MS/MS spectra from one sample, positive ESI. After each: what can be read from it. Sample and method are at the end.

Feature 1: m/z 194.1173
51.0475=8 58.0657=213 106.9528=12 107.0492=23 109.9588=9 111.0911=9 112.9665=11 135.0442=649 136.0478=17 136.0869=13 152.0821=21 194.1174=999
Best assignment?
Tentatively (4-carboxyphenyl)methyl-trimethylazanium, C[N+](C)(C)Cc1ccc(C(=O)O)cc1 (C11H16NO2, [M]+). Elutes at 8.7 min.
Peaks: 194.1174 precursor; 135.0442 C8H7O2+; 58.0657 C3H8N+
Candidates for C11H16NO2 [M]+, with the chance of each: (4-carboxyphenyl)methyl-trimethylazanium, C[N+](C)(C)Cc1ccc(C(=O)O)cc1: 58%; (3-carboxyphenyl)methyl-trimethylazanium, C[N+](C)(C)Cc1cccc(C(=O)O)c1: 6%; something else: 36%

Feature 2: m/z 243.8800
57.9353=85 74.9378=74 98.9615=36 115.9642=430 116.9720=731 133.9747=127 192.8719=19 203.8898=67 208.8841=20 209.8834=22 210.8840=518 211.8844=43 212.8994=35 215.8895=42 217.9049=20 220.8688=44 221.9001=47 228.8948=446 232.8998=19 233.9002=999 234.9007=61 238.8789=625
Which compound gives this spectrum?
Likely inorganic or metal-containing ion. Elutes at 8.7 min.

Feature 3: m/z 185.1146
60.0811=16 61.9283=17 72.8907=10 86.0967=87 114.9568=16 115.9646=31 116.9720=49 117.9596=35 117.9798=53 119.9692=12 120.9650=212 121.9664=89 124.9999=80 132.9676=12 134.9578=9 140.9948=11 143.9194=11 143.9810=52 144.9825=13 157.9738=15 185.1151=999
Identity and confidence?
Likely inorganic or metal-containing ion. Elutes at 8.7 min.

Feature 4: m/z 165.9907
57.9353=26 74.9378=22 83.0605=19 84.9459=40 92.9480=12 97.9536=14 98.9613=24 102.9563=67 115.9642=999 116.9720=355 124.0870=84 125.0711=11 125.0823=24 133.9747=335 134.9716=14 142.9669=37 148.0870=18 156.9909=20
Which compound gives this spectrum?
Likely inorganic or metal-containing ion. Elutes at 8.7 min.

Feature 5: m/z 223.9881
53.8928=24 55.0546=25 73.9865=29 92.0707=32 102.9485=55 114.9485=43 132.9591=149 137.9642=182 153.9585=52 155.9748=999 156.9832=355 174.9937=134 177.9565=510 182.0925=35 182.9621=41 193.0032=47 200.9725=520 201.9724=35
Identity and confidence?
Likely inorganic or metal-containing ion. Elutes at 8.8 min.

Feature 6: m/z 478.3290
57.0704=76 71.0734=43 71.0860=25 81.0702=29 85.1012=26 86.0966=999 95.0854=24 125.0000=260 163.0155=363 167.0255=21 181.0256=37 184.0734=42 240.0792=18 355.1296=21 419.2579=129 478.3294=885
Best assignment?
Probably LPC 16:0, C24H50NO7P, as [M+H-H2O]+. Elutes at 8.8 min.
Peaks: 478.3294 precursor; 184.0734 C5H15NO4P+; 163.0155 C5H8O4P+; 125.0000 C2H6O4P+; 86.0966 C5H12N+; 57.0704 C4H9+

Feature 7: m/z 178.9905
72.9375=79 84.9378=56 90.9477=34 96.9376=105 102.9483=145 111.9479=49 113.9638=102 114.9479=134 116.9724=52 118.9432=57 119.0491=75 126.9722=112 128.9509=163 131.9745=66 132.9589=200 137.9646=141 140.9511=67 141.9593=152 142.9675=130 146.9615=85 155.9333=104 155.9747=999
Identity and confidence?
Likely inorganic or metal-containing ion. Elutes at 8.8 min.

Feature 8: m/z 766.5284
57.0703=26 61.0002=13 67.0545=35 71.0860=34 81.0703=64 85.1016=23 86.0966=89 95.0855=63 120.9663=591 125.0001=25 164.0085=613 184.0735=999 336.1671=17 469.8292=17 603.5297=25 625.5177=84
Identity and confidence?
Tentative composition C43H75NO8P+. What was isolated is the M+2 isotope of that ion. Elutes at 8.9 min.

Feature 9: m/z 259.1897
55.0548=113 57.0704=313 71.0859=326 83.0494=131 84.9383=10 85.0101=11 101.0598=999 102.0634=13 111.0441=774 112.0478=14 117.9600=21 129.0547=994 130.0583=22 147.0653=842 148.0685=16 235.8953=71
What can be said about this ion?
[M+H]+ of C14H26O4; probably Mono(2-ethylhexyl) adipate, CCCCC(CC)COC(=O)CCCCC(=O)O or a near isomer. Elutes at 9.0 min.
Peaks: 147.0653 C6H11O4+; 129.0547 C6H9O3+; 111.0441 C6H7O2+; 101.0598 C5H9O2+; 83.0494 C5H7O+; 71.0859 C5H11+; 57.0704 C4H9+; 55.0548 C4H7+
Candidates for C14H26O4 [M+H]+, with the chance of each: Mono(2-ethylhexyl) adipate, CCCCC(CC)COC(=O)CCCCC(=O)O: 40%; Diisobutyl adipate, CC(C)COC(=O)CCCCC(=O)OCC(C)C: 4%; something else: 56%

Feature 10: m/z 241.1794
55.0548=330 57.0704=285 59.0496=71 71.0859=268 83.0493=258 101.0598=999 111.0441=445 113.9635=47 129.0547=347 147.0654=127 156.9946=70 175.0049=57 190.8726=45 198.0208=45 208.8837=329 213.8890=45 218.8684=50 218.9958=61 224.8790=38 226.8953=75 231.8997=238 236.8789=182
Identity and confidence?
Candidate ion formulas, none certain: C14H25O3+, score 0.48. Small ions: 129.0547 C6H9O3+, 111.0441 C6H7O2+, 101.0598 C5H9O2+, 83.0493 C5H7O+, 71.0859 C5H11+, 59.0496 C3H7O+, 57.0704 C4H9+, 55.0548 C4H7+. Elutes at 9.0 min.

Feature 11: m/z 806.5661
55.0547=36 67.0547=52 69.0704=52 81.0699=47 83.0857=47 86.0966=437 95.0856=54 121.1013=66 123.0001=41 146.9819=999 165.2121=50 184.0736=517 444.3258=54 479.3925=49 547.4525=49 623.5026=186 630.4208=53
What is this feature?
Tentative composition C44H82NNaO8P+. Elutes at 9.0 min.
Peaks: 146.9819 C2H5NaO4P+; 121.1013 C9H13+; 95.0856 C7H11+; 86.0966 C5H12N+; 83.0857 C6H11+; 81.0699 C6H9+; 69.0704 C5H9+; 67.0547 C5H7+

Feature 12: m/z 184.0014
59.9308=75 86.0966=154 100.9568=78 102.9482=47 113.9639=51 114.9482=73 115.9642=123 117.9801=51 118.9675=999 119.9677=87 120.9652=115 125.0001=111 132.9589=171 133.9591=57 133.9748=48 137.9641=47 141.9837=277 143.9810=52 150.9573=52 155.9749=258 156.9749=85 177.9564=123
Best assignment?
Likely inorganic or metal-containing ion. Elutes at 9.1 min.

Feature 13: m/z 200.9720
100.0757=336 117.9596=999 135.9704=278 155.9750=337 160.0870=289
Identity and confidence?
Likely inorganic or metal-containing ion. Elutes at 9.1 min.

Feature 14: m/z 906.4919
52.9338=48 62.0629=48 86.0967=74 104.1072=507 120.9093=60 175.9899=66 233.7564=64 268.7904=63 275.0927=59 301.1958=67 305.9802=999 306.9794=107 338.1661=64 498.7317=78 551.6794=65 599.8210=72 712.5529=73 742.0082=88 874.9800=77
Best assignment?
Small ions: 104.1072 C5H14NO+, 86.0967 C5H12N+. Commonly read as 104.1072 (choline), though other structures fit. Elutes at 9.1 min.

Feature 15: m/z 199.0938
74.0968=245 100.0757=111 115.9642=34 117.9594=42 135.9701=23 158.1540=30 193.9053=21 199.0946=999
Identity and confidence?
Not annotated. Elutes at 9.1 min.

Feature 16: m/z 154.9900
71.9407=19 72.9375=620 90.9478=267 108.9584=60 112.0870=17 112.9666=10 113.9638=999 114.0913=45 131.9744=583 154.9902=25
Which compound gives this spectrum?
Likely inorganic or metal-containing ion. Elutes at 9.1 min.

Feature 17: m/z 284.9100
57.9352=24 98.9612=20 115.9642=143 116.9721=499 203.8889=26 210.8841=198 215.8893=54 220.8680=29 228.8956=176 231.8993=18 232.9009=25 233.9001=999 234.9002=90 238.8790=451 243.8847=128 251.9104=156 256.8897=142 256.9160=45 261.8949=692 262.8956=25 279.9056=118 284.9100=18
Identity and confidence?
Likely inorganic or metal-containing ion. Elutes at 9.1 min.

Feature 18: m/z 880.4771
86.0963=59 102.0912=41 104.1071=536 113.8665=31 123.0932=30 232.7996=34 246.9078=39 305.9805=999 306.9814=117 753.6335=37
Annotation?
Small ions: 104.1071 C5H14NO+, 86.0963 C5H12N+. Commonly read as 104.1071 (choline), though other structures fit. Elutes at 9.2 min.

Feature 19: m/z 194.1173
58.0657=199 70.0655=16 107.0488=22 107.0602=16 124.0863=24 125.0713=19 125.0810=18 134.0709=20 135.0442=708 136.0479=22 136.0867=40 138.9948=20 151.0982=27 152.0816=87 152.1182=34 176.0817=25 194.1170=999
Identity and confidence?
Likely formula C11H15NO2 ([M+H]+, ion C11H16NO2+). This scan alone may not settle the call. Elutes at 9.2 min.
Peaks: 194.1170 precursor; 135.0442 C8H7O2+; 58.0657 C3H8N+
Candidates for C11H15NO2 [M+H]+, with the chance of each: 1,3-Benzodioxolylbutanamine, CCC(N)Cc1ccc2c(c1)OCO2: 11%; 3-[[ethyl(methyl)amino]methyl]benzoic acid, CCN(C)Cc1cccc(C(=O)O)c1: 5%; something else: 84%

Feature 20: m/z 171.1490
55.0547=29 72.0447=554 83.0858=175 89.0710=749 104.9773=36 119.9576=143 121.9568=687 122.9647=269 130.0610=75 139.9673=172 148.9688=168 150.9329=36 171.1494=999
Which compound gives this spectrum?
Likely formula C9H18N2O ([M+H]+, ion C9H19N2O+). Elutes at 9.2 min.

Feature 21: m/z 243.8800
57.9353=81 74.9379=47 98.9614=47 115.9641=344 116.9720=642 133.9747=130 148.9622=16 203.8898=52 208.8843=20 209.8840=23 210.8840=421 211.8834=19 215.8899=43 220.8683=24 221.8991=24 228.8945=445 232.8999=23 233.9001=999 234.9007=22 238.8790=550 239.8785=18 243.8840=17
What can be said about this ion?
Likely inorganic or metal-containing ion. Elutes at 9.2 min.

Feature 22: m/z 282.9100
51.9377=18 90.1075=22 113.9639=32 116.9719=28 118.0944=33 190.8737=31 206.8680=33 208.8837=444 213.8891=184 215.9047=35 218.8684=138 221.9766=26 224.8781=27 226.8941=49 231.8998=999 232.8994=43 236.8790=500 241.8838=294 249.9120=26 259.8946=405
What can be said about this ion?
Likely inorganic or metal-containing ion. Elutes at 9.2 min.

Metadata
Mass spectrometer: Q Exactive
Method: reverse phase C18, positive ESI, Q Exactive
Run type: blank
Dataset: ABX 3D Mouse Plates 1-16
